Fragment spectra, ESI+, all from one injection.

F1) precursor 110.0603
53.0393, 3 "C4H5+ (loss of C2H3NO)"
55.0549, 7 "C4H7+ (loss of C2HNO)"
56.9654, 2
65.0391, 3 "C5H5+ (loss of CH3NO)"
67.0422, 2
67.0548, 7 "C5H7+ (loss of HNCO)"
68.0500, 5 "C4H6N+ (loss of C2H2O)"
80.0499, 3 "C5H6N+ (loss of CH2O)"
81.0340, 7 "C5H5O+ (loss of CH3N)"
81.0703, 2
82.0529, 4
82.0655, 13 "C5H8N+ (loss of CO)"
83.0496, 7 "C5H7O+ (loss of HCN)"
83.0607, 7
87.0044, 4
88.0045, 4
97.0098, 2
110.0602, 100 "C6H8NO+ precursor"
Call: Best ion formula, uncertain: C6H8NO+. It comes off at 1.4 min.

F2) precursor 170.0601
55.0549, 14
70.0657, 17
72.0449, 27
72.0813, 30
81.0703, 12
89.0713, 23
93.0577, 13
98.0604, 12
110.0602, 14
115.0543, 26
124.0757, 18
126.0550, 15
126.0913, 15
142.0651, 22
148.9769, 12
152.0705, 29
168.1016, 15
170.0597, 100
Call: Best ion formula, uncertain: C11H8NO+. A better scan would help confirm this. It comes off at 1.4 min.

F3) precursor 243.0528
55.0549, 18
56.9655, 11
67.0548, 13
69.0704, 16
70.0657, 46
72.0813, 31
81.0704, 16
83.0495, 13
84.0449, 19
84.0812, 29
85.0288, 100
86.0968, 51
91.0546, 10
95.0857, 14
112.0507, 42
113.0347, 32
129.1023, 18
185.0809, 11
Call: Tentative formulas, best first: C10H12ClN2O3+, score 0.20. By mass alone: 113.0347 C4H5N2O2+, 112.0507 C4H6N3O+, 95.0857 C7H11+, 91.0546 C7H7+, 85.0288 C4H5O2+, 84.0812 C5H10N+, 84.0449 C4H6NO+, 83.0495 C5H7O+, 81.0704 C6H9+, 72.0813 C4H10N+, 70.0657 C4H8N+, 69.0704 C5H9+, 67.0548 C5H7+, 55.0549 C4H7+. It comes off at 1.4 min.

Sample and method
Species: Mus musculus
Acquired on: Q Exactive Plus
Health: acute Chagas disease
Treatment: infected, vehicle (water)
Time: 17 days after infection
Material: liver
Strain: C3H/HeJ
Method: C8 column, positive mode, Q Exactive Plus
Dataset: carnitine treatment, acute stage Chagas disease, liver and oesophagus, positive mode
